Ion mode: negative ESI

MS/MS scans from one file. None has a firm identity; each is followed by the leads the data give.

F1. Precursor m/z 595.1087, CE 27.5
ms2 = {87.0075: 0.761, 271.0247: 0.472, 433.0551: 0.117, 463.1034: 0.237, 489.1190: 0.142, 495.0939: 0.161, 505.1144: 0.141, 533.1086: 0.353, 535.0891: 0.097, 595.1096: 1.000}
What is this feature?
Best ion formula, uncertain: C29H23O14-. (p = 0.83).
Peak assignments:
- 595.1096 = C29H23O14- (precursor)
- 535.0891 = C27H19O12- (C2H4O2 lost)
- 533.1086 = C28H21O11- (CH2O3 lost)
- 505.1144 = C27H21O10- (C2H2O4 lost)
- 495.0939 = C25H19O11-
- 489.1190 = C27H21O9-
- 463.1034 = C25H19O9-
- 433.0551 = C23H13O9-

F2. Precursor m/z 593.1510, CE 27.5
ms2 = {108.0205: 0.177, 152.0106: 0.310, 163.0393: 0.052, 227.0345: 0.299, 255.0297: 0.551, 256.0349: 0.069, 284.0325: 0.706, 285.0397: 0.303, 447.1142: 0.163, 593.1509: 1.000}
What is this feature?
[M-H]- of C27H30O15; a weak lead is kaempferol-3-O-rutinoside, CC1OC(OCC2OC(Oc3c(-c4ccc(O)cc4)oc4cc(O)cc(O)c4c3=O)C(O)C(O)C2O)C(O)C(O)C1O or something close to it. Likely class: Flavonoids. (p = 0.63).
Ranked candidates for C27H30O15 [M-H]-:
- kaempferol-3-O-rutinoside, CC1OC(OCC2OC(Oc3c(-c4ccc(O)cc4)oc4cc(O)cc(O)c4c3=O)C(O)C(O)C2O)C(O)C(O)C1O, p=0.63
- Kaempferol-3-O-glucoside-3''-rhamnoside, CC1OC(OC2C(O)C(CO)OC(Oc3c(-c4ccc(O)cc4)oc4cc(O)cc(O)c4c3=O)C2O)C(O)C(O)C1O, p=0.03
- Kaempferol-7-O-neohesperidoside, CC1OC(OC2C(Oc3c(-c4ccc(O)cc4)oc4cc(O)cc(O)c4c3=O)OC(CO)C(O)C2O)C(O)C(O)C1O, p=0.03
- other, p=0.31
Peak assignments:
- 593.1509 = C27H29O15- (precursor)
- 447.1142 = C18H23O13-
- 285.0397 = C15H9O6-
- 284.0325 = C15H8O6-•
- 227.0345 = C13H7O4-
- 163.0393 = C9H7O3-
- 152.0106 = C7H4O4-•

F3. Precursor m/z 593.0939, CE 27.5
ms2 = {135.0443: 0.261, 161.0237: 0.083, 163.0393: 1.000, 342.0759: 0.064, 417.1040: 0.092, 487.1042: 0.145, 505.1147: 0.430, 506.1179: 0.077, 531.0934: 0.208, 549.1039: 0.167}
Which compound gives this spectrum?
Best ion formula, uncertain: C29H21O14-. (p = 0.83).
Peak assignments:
- 549.1039 = C28H21O12- (CO2 lost)
- 531.0934 = C28H19O11- (CH2O3 lost)
- 505.1147 = C27H21O10- (C2O4 lost)
- 487.1042 = C27H19O9-
- 163.0393 = C9H7O3-
- 161.0237 = C9H5O3-
- 135.0443 = C8H7O2-

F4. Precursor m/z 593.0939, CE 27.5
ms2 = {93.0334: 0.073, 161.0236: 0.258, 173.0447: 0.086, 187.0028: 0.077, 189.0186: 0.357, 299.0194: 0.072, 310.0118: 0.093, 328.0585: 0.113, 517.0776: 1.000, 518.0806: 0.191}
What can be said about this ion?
Best ion formula, uncertain: C29H21O14-. (p = 0.86).
Peak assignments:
- 517.0776 = C27H17O11- (C2H4O3 lost)
- 328.0585 = C17H12O7-•
- 173.0447 = C7H9O5-
- 161.0236 = C9H5O3-

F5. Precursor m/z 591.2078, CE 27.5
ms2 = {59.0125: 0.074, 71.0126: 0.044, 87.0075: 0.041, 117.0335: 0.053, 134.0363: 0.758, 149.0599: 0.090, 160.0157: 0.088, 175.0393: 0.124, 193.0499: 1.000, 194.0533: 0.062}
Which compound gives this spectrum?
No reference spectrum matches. No formula scored well.

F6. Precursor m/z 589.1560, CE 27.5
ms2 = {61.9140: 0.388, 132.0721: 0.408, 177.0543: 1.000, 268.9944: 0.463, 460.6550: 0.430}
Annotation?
Best ion formula, uncertain: C28H29O14-.

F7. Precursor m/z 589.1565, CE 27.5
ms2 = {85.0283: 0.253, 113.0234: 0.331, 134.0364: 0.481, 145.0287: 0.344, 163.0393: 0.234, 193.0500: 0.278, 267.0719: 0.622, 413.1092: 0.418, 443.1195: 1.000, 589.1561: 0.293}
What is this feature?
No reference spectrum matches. Candidate ion formulas, none certain: C29H25N4O10-, score 0.10.

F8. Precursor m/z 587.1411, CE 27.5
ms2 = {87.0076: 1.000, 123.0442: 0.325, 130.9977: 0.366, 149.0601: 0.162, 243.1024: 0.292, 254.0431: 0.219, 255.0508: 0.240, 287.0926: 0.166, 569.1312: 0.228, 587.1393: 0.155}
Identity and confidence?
Ion C28H27O14-, likely [M-H]- of C28H28O14; structure open. (p = 0.95).
Peak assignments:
- 587.1393 = C28H27O14- (precursor)
- 569.1312 = C28H25O13- (H2O lost)
- 287.0926 = C16H15O5-
- 255.0508 = C11H11O7-
- 254.0431 = C11H10O7-•
- 243.1024 = C15H15O3-
- 149.0601 = C9H9O2-
- 130.9977 = C4H3O5-
- 123.0442 = C7H7O2-

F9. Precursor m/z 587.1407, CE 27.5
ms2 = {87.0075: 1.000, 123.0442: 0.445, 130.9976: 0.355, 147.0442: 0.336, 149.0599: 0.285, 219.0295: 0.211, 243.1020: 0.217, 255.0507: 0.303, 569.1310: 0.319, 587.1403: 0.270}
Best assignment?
Ion C28H27O14-, likely [M-H]- of C28H28O14; structure open. (p = 0.96).
Peak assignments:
- 587.1403 = C28H27O14- (precursor)
- 569.1310 = C28H25O13- (H2O lost)
- 255.0507 = C11H11O7-
- 243.1020 = C15H15O3-
- 219.0295 = C11H7O5-
- 149.0599 = C9H9O2-
- 147.0442 = C9H7O2-
- 130.9976 = C4H3O5-
- 123.0442 = C7H7O2-

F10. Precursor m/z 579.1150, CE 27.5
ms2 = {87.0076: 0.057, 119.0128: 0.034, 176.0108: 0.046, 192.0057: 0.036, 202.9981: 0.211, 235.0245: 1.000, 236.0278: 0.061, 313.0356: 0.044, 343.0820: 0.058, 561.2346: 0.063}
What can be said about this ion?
Ion C29H23O13-, likely [M-H]- of C29H24O13; structure open. (p = 0.74).
Peak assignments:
- 343.0820 = C18H15O7-
- 313.0356 = C16H9O7-
- 235.0245 = C11H7O6-

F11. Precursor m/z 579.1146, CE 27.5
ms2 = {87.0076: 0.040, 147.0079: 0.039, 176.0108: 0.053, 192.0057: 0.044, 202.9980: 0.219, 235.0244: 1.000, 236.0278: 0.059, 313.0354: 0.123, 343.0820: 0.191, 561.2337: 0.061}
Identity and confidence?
Best ion formula, uncertain: C29H23O13-. (p = 0.85).
Peak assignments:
- 343.0820 = C18H15O7-
- 313.0354 = C16H9O7-
- 235.0244 = C11H7O6-

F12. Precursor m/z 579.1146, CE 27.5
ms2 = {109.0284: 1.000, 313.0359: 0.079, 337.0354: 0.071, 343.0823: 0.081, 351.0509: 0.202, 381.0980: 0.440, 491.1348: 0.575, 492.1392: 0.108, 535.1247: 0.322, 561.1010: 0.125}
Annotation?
Ion formula C29H23O13-; adduct and structure open. (p = 0.99).
Peak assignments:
- 535.1247 = C28H23O11- (CO2 lost)
- 491.1348 = C27H23O9- (C2O4 lost)
- 381.0980 = C21H17O7-
- 351.0509 = C19H11O7-
- 343.0823 = C18H15O7-
- 313.0359 = C16H9O7-

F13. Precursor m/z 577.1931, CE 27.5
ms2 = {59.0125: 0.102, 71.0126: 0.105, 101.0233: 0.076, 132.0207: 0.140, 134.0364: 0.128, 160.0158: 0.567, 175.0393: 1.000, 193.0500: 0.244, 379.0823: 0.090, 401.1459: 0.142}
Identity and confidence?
Ion C28H33O13-, likely [M-H]- of C28H34O13; structure open. (p = 0.88).
Peak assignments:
- 401.1459 = C18H25O10-
- 193.0500 = C10H9O4-
- 175.0393 = C10H7O3-
- 134.0364 = C8H6O2-•

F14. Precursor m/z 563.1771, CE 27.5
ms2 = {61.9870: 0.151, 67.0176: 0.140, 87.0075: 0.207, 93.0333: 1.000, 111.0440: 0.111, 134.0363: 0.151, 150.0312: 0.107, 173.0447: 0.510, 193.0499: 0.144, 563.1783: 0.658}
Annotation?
Best ion formula, uncertain: C27H31O13-. The call may need more than this one scan.

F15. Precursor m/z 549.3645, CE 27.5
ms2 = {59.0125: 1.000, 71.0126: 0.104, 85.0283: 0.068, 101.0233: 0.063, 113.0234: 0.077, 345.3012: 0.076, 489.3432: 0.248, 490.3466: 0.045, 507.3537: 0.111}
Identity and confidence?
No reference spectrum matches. Candidate ion formulas, none certain: C29H49N4O6-, score 0.13. Neutral losses: C2H2O to 507.3537, C2H4O2 to 489.3432.

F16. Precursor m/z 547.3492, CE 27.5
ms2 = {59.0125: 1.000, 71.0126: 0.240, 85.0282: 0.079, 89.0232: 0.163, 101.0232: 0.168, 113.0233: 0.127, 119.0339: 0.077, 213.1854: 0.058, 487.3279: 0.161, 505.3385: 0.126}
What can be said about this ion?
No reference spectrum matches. Candidate ion formulas, none certain: C29H47N4O6-, score 0.16. Neutral losses: C2H2O to 505.3385, C2H4O2 to 487.3279.

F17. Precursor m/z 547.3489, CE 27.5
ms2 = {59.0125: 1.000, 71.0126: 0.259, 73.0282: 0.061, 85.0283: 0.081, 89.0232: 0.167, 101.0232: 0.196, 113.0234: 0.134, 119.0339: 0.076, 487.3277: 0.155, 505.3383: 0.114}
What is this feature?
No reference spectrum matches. Candidate ion formulas, none certain: C29H47N4O6-, score 0.13. Neutral losses: C2H2O to 505.3383, C2H4O2 to 487.3277.

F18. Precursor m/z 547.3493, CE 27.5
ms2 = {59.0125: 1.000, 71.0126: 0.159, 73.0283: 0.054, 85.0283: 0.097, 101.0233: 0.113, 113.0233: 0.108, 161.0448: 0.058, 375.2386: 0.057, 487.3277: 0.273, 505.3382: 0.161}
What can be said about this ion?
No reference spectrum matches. Candidate ion formulas, none certain: C29H47N4O6-, score 0.15. Neutral losses: C2H2O to 505.3382, C2H4O2 to 487.3277.

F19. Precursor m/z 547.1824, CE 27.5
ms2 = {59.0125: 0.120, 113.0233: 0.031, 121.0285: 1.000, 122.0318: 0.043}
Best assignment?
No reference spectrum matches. Candidate ion formulas, none certain: C28H27N4O8-, score 0.10.

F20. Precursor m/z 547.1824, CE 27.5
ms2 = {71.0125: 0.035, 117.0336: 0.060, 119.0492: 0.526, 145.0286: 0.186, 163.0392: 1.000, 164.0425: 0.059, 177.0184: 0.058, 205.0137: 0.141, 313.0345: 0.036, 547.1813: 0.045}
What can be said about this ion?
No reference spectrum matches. Candidate ion formulas, none certain: C28H27N4O8-, score 0.11.

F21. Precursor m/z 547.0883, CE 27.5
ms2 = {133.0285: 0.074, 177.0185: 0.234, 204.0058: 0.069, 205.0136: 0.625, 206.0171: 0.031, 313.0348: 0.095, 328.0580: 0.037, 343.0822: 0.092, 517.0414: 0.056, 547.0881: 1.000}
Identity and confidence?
Ion C28H19O12-, likely [M-H]- of C28H20O12; structure open. (p = 0.83).
Peak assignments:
- 547.0881 = C28H19O12- (precursor)
- 313.0348 = C16H9O7-
- 177.0185 = C9H5O4-
- 133.0285 = C8H5O2-

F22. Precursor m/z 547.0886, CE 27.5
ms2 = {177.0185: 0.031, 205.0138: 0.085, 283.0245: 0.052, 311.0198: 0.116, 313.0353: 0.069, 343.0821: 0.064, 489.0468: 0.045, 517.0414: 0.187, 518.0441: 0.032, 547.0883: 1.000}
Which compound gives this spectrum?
Best ion formula, uncertain: C28H19O12-. (p = 0.60).
Peak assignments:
- 547.0883 = C28H19O12- (precursor)
- 489.0468 = C25H13O11- (C3H6O lost)
- 313.0353 = C16H9O7-
- 177.0185 = C9H5O4-

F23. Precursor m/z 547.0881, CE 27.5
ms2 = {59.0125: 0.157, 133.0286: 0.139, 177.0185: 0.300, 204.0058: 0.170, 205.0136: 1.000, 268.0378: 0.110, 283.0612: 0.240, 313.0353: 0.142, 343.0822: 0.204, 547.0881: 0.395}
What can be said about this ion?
Ion C28H19O12-, likely [M-H]- of C28H20O12; structure open. (p = 0.85).
Peak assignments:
- 547.0881 = C28H19O12- (precursor)
- 313.0353 = C16H9O7-
- 283.0612 = C16H11O5-
- 268.0378 = C15H8O5-•
- 177.0185 = C9H5O4-
- 133.0286 = C8H5O2-

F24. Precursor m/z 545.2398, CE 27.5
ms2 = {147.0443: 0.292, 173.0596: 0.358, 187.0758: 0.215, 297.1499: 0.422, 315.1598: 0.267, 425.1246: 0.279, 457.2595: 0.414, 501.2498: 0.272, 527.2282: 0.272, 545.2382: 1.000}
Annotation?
Best ion formula, uncertain: C30H33N4O6-. (p = 0.51).
Peak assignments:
- 545.2382 = C30H33N4O6- (precursor)
- 527.2282 = C30H31N4O5- (H2O lost)
- 501.2498 = C29H33N4O4- (CO2 lost)
- 457.2595 = C28H33N4O2- (C2O4 lost)
- 315.1598 = C19H23O4-
- 297.1499 = C19H21O3-
- 187.0758 = C12H11O2-
- 173.0596 = C9H7N3O-•
- 147.0443 = C9H7O2-

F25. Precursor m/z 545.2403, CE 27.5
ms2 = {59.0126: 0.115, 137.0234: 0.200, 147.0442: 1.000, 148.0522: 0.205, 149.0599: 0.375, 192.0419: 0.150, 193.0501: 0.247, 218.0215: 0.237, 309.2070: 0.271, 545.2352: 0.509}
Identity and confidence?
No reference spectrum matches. Candidate ion formulas, none certain: C30H33N4O6-, score 0.36.

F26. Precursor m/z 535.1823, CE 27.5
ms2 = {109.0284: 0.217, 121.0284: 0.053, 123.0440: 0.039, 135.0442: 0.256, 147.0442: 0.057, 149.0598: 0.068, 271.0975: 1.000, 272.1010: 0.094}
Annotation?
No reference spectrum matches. Candidate ion formulas, none certain: C27H27N4O8-, score 0.09.

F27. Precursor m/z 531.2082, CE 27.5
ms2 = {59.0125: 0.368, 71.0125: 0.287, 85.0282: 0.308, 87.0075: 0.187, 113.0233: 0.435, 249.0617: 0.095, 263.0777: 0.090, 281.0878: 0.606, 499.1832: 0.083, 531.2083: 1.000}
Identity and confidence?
Ion C24H35O13-, likely [M-H]- of C24H36O13; structure open.

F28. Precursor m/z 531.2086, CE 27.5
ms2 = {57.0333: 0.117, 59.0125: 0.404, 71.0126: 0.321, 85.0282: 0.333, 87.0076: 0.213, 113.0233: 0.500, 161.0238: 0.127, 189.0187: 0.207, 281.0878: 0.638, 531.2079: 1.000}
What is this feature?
Ion C24H35O13-, likely [M-H]- of C24H36O13; structure open.

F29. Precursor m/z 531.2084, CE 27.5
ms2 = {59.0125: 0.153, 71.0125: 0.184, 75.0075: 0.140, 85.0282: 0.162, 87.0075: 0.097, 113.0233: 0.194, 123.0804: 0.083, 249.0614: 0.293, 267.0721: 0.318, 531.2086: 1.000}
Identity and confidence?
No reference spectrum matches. Candidate ion formulas, none certain: C25H31N4O9-, score 0.11.

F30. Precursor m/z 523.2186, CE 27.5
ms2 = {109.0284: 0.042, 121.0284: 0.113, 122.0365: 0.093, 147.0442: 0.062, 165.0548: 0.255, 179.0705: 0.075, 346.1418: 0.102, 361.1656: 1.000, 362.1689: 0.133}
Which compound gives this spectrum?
[M-H]- of C26H36O11; a weak lead is Secoisolariciresinol monoglucoside, COc1cc(CC(CO)C(COC2OC(CO)C(O)C(O)C2O)Cc2ccc(O)c(OC)c2)ccc1O or something close to it. Likely class: Lignan glycosides. (p = 0.55).
Ranked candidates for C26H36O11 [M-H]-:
- Secoisolariciresinol monoglucoside, COc1cc(CC(CO)C(COC2OC(CO)C(O)C(O)C2O)Cc2ccc(O)c(OC)c2)ccc1O, p=0.55
- other, p=0.45
Peak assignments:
- 361.1656 = C20H25O6-
- 346.1418 = C19H22O6-•
- 179.0705 = C10H11O3-
- 165.0548 = C9H9O3-
- 147.0442 = C9H7O2-

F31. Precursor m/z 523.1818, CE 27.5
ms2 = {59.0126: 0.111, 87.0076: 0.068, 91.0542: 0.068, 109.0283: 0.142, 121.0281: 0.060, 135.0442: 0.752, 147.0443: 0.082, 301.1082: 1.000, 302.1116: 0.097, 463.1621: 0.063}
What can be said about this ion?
Ion C25H31O12-, likely [M+CH3COO]- of C23H28O10; structure open. (p = 0.86).
Peak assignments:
- 463.1621 = C23H27O10- (C2H4O2 lost)
- 301.1082 = C17H17O5-
- 147.0443 = C9H7O2-
- 135.0442 = C8H7O2-

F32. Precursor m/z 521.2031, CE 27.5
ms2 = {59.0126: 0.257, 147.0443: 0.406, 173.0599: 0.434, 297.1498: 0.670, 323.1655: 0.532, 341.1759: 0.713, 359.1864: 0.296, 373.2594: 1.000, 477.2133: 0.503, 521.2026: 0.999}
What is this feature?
Ion C26H33O11-, likely [M-H]- of C26H34O11; structure open. (p = 0.97).
Peak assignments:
- 521.2026 = C26H33O11- (precursor)
- 477.2133 = C25H33O9- (CO2 lost)
- 359.1864 = C21H27O5-
- 341.1759 = C21H25O4-
- 323.1655 = C21H23O3-
- 297.1498 = C19H21O3-
- 173.0599 = C11H9O2-
- 147.0443 = C9H7O2-

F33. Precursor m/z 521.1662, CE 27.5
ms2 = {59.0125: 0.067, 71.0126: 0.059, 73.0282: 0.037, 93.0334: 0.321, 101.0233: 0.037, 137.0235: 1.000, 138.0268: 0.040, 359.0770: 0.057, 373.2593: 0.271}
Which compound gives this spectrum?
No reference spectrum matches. No formula scored well.

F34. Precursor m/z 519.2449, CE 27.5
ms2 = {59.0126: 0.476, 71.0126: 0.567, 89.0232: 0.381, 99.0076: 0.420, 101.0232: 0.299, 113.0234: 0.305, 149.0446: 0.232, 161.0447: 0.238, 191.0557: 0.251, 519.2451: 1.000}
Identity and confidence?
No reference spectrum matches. No formula scored well.
